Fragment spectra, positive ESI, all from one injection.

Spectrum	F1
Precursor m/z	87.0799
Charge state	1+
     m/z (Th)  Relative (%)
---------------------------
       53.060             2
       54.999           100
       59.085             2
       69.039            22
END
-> Tentative composition C5H11O+. A better scan would help confirm this. Some main peaks are unassigned, so the spectrum may be mixed. Retention 13.6 min.

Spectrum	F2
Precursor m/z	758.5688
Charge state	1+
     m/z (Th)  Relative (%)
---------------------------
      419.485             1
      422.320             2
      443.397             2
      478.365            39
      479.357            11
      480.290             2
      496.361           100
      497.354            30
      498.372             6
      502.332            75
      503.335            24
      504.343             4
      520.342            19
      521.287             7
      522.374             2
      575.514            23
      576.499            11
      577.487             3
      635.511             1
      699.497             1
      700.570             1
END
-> Tentative composition C42H81NO8P+. A better scan would help confirm this. (p = 0.61). Retention 13.6 min.
Annotated peaks: 576.499 C36H66NO4+ (C6H15O4P lost); 520.342 C26H51NO7P+; 502.332 C26H49NO6P+; 498.372 C28H53NO4P+; 478.365 C25H53NO5P+

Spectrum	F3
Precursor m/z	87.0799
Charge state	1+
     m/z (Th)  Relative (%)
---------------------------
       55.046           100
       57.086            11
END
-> Tentative composition C5H11O+. A better scan would help confirm this. Some main peaks are unassigned, so the spectrum may be mixed. Retention 13.6 min.

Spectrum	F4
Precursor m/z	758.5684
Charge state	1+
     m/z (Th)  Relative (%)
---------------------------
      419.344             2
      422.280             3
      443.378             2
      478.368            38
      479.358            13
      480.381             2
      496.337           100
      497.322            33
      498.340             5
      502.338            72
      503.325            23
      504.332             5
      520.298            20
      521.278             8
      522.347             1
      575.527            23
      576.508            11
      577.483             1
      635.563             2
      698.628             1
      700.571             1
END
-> Tentative composition C42H81NO8P+. The call may need more than this one scan. (p = 0.65). Retention 13.6 min.
Annotated peaks: 497.322 C24H50O8P+; 496.337 C24H51NO7P+; 478.368 C25H53NO5P+

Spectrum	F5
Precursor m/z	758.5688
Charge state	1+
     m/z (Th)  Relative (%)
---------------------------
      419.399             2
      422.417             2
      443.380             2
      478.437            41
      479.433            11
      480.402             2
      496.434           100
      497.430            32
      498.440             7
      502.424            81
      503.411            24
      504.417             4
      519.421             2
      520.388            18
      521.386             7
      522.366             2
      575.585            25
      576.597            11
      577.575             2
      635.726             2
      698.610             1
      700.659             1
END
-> Probably PC 34:2, C42H80NO8P, as [M+H]+. A better scan would help confirm this. (p = 0.88). Retention 13.6 min.
Annotated peaks: 503.411 C32H55O4+; 502.424 C32H56NO3+; 496.434 C30H58NO4+; 478.437 C27H61NO3P+

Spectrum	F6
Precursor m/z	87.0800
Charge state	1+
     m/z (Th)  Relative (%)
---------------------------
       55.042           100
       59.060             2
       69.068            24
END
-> The ion is C5H11O+. A better scan would help confirm this. Some main peaks are unassigned, so the spectrum may be mixed. Retention 13.6 min.

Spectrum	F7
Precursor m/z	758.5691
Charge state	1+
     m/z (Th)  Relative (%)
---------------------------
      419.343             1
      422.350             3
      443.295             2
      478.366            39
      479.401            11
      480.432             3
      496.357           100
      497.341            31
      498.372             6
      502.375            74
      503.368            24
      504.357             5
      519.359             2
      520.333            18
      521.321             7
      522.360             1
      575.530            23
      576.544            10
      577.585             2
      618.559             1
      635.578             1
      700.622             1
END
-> Tentative composition C42H81NO8P+. A better scan would help confirm this. (p = 0.76). Retention 13.6 min.
Annotated peaks: 576.544 C34H75NO3P+ (C8H6O5 lost); 521.321 C26H50O8P+; 498.372 C28H53NO4P+; 497.341 C28H50O5P+; 496.357 C28H51NO4P+; 478.366 C25H53NO5P+

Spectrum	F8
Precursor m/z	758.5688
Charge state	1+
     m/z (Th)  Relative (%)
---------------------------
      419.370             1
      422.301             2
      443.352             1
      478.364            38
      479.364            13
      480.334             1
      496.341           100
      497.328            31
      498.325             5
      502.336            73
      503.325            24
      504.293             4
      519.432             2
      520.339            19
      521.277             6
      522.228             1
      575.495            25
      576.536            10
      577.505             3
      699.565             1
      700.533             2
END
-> Tentative composition C42H81NO8P+. (p = 0.79). Retention 13.6 min.
Annotated peaks: 576.536 C37H70NO3+ (C5H11O5P lost); 520.339 C26H51NO7P+; 496.341 C24H51NO7P+; 479.364 C29H52O3P+; 478.364 C25H53NO5P+

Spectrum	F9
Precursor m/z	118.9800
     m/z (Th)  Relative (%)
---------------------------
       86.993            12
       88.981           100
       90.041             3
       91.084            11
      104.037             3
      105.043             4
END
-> Likely inorganic or metal-containing ion. A better scan would help confirm this. (p = 0.78). Retention 13.7 min.

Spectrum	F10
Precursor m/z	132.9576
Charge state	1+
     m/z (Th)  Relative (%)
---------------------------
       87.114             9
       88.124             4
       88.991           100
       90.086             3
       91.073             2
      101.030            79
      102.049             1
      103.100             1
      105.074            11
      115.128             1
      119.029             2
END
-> Likely inorganic or metal-containing ion. A better scan would help confirm this. (p = 0.77). Retention 13.7 min.

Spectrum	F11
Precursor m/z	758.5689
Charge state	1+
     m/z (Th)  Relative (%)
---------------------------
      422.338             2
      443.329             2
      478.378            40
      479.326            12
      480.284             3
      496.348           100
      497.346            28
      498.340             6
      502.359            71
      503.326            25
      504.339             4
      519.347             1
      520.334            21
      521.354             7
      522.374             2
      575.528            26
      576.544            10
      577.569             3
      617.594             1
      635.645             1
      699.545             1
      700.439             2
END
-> Tentative composition C42H81NO8P+. A better scan would help confirm this. Retention 13.7 min.

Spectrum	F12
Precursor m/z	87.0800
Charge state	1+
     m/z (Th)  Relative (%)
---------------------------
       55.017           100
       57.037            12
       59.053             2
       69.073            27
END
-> Tentative composition C5H11O+. A better scan would help confirm this. Some main peaks are unassigned, so the spectrum may be mixed. Retention 13.7 min.

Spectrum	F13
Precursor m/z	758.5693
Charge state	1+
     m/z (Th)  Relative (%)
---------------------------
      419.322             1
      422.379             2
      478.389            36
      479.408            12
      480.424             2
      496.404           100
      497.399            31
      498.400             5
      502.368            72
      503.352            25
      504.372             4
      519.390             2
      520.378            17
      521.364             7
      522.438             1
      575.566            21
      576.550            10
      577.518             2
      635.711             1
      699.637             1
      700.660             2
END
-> Tentative composition C42H81NO8P+. (p = 0.51). Retention 13.7 min.
Annotated peaks: 521.364 C27H54O7P+; 520.378 C27H55NO6P+; 503.352 C27H52O6P+; 502.368 C27H53NO5P+; 479.408 C30H55O4+; 478.389 C29H52NO4+

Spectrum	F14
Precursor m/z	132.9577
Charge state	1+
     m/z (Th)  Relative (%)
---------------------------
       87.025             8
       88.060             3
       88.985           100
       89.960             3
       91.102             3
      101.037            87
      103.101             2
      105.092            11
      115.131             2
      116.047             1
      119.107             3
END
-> Likely inorganic or metal-containing ion. A better scan would help confirm this. (p = 0.77). Retention 13.7 min.

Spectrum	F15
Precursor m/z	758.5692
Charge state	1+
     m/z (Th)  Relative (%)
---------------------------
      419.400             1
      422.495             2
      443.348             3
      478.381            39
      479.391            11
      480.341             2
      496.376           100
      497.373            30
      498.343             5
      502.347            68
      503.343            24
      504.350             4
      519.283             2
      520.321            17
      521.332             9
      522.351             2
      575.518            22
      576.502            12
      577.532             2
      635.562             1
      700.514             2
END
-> A weak lead: PC 34:2, C42H80NO8P, [M+H]+. A better scan would help confirm this. (p = 0.53). Retention 13.7 min.
Annotated peaks: 576.502 C36H66NO4+ (C6H15O4P lost); 502.347 C23H53NO8P+; 497.373 C29H54O4P+; 496.376 C25H55NO6P+

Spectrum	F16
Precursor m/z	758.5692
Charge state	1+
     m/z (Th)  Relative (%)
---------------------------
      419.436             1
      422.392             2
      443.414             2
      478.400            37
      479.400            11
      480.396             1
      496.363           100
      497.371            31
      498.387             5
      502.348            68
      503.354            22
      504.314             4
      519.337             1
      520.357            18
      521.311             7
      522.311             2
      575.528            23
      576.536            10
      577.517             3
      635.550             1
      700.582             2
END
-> Tentative composition C42H81NO8P+. A better scan would help confirm this. Retention 13.7 min.

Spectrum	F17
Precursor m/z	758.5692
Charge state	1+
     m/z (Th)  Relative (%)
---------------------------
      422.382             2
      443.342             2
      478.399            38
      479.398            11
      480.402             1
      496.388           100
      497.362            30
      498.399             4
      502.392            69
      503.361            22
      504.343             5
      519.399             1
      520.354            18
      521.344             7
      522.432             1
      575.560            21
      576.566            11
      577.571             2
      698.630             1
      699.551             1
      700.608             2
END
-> A weak lead: PC 34:2, C42H80NO8P, [M+H]+. A better scan would help confirm this. (p = 0.50). Retention 13.7 min.
Annotated peaks: 504.343 C26H51NO6P+; 497.362 C25H54O7P+; 478.399 C26H57NO4P+

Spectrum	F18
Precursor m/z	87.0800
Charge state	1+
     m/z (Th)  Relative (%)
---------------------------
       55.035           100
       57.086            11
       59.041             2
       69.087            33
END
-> The ion is C5H11O+. A better scan would help confirm this. Some main peaks are unassigned, so the spectrum may be mixed. Retention 13.7 min.

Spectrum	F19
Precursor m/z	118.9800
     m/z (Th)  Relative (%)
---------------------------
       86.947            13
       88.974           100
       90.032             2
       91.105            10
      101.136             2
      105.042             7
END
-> Likely inorganic or metal-containing ion. A better scan would help confirm this. (p = 0.78). Retention 13.7 min.

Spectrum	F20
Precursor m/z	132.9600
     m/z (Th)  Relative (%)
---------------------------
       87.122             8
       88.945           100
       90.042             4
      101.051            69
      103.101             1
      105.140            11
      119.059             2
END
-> Likely inorganic or metal-containing ion. A better scan would help confirm this. (p = 0.78). Retention 13.7 min.

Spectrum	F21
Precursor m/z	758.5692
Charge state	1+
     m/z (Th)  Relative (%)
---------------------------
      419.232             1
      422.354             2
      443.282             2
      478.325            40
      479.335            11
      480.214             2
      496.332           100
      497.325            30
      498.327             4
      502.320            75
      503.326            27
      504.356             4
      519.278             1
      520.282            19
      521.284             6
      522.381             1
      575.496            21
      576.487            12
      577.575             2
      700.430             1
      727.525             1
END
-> Tentative composition C42H81NO8P+. A better scan would help confirm this. (p = 0.65). Retention 13.7 min.
Annotated peaks: 497.325 C24H50O8P+; 478.325 C24H49NO6P+

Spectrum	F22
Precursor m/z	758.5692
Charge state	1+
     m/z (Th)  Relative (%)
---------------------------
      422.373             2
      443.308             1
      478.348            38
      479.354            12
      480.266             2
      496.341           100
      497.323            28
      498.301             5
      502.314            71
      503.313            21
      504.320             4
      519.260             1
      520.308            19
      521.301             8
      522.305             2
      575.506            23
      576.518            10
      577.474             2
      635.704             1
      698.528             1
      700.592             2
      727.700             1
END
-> Tentative composition C42H81NO8P+. A better scan would help confirm this. (p = 0.54). Retention 13.8 min.
Annotated peaks: 575.506 C37H67O4+ (C5H14NO4P lost); 520.308 C25H47NO8P+; 503.313 C26H48O7P+; 497.323 C24H50O8P+; 496.341 C24H51NO7P+

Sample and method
Organism: Homo sapiens
MS platform: LTQ Orbitrap Velos (Thermo Scientific)
Material: maternal plasma
Title: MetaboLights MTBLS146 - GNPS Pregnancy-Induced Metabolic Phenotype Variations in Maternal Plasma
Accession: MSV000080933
